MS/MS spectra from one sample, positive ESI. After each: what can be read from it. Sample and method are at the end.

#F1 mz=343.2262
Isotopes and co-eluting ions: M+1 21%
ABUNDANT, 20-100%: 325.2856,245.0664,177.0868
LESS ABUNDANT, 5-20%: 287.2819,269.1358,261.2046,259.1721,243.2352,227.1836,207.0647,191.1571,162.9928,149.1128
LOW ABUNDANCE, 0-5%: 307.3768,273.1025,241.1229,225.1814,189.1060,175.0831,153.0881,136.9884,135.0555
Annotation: Tentative composition C22H31O3+. This scan alone may not settle the call. Much of the strong signal is not assigned to this ion. Elutes at 84.2 min. Energy setting: 35.

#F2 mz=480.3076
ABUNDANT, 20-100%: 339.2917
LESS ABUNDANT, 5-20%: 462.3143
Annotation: Tentative composition C23H47NO7P+. This scan alone may not settle the call. The spectrum may be mixed. Elutes at 84.6 min. Energy setting: 35.

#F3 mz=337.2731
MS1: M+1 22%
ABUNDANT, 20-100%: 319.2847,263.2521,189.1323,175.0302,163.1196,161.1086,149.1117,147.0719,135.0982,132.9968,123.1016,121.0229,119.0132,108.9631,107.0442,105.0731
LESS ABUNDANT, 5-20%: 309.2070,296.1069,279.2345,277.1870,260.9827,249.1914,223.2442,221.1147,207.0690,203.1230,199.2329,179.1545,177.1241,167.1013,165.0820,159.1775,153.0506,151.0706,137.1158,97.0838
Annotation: Tentative composition C21H37O3+. This scan alone may not settle the call. Much of the strong signal is not assigned to this ion. Elutes at 84.7 min. Energy setting: 35.

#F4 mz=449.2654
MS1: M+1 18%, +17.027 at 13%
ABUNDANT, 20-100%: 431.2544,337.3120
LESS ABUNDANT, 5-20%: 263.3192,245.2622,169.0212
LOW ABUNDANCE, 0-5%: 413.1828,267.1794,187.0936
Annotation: Tentative composition C22H42O7P+. This scan alone may not settle the call. Much of the strong signal is not assigned to this ion. Elutes at 84.8 min. Energy setting: 35.

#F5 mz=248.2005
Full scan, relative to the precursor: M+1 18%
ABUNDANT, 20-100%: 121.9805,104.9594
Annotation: Tentative composition C16H26NO+. This scan alone may not settle the call. Much of the strong signal is not assigned to this ion. Elutes at 85.9 min. Energy setting: 35.

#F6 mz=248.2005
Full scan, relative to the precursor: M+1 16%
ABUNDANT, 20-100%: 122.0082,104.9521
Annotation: Tentative composition C16H26NO+. This scan alone may not settle the call. Much of the strong signal is not assigned to this ion. Elutes at 85.9 min. Energy setting: 35.

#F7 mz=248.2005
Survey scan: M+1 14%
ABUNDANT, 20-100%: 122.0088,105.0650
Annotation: Tentative composition C16H26NO+. This scan alone may not settle the call. Much of the strong signal is not assigned to this ion. Elutes at 85.9 min. Energy setting: 35.

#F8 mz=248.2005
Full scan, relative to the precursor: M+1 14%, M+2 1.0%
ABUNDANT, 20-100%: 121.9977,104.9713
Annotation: Tentative composition C16H26NO+. This scan alone may not settle the call. Much of the strong signal is not assigned to this ion. Elutes at 85.9 min. Energy setting: 35.

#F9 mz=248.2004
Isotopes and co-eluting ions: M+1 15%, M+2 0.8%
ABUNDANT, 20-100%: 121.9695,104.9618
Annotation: Tentative composition C16H26NO+. This scan alone may not settle the call. Much of the strong signal is not assigned to this ion. Elutes at 86.0 min. Energy setting: 35.

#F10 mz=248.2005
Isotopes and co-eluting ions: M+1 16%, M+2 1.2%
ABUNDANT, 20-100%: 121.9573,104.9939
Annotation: Tentative composition C16H26NO+. This scan alone may not settle the call. Much of the strong signal is not assigned to this ion. Elutes at 86.0 min. Energy setting: 35.

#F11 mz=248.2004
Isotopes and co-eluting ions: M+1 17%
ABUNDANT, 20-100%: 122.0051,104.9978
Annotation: Tentative composition C16H26NO+. This scan alone may not settle the call. Much of the strong signal is not assigned to this ion. Elutes at 86.0 min. Energy setting: 35.

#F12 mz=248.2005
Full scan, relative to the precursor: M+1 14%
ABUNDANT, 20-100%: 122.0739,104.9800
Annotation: Tentative composition C16H26NO+. This scan alone may not settle the call. Elutes at 86.0 min. Energy setting: 35.

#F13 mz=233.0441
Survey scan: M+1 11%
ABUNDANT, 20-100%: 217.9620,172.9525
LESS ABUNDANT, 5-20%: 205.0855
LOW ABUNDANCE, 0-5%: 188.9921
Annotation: Likely inorganic or metal-containing ion. Confidence 0.65. Elutes at 86.0 min. Energy setting: 35.

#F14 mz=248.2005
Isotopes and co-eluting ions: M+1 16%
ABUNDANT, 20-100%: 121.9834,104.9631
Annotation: Tentative composition C16H26NO+. This scan alone may not settle the call. Much of the strong signal is not assigned to this ion. Elutes at 86.1 min. Energy setting: 35.

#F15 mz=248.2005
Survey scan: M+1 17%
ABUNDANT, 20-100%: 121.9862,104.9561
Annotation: Tentative composition C16H26NO+. This scan alone may not settle the call. Much of the strong signal is not assigned to this ion. Elutes at 86.1 min. Energy setting: 35.

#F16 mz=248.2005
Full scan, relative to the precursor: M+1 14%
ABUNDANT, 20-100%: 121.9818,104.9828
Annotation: Tentative composition C16H26NO+. This scan alone may not settle the call. Much of the strong signal is not assigned to this ion. Elutes at 86.1 min. Energy setting: 35.

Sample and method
Listed for the study as a whole: Petroselinum crispum, blank sample
Instrument: LTQ-FT (Thermo Fisher Scientific)
Sample: tissue: shoot; treatment: cultivation shelf grown, 34S labeled; cultivar: Paramount
Title: LC-MS analysis of parsley
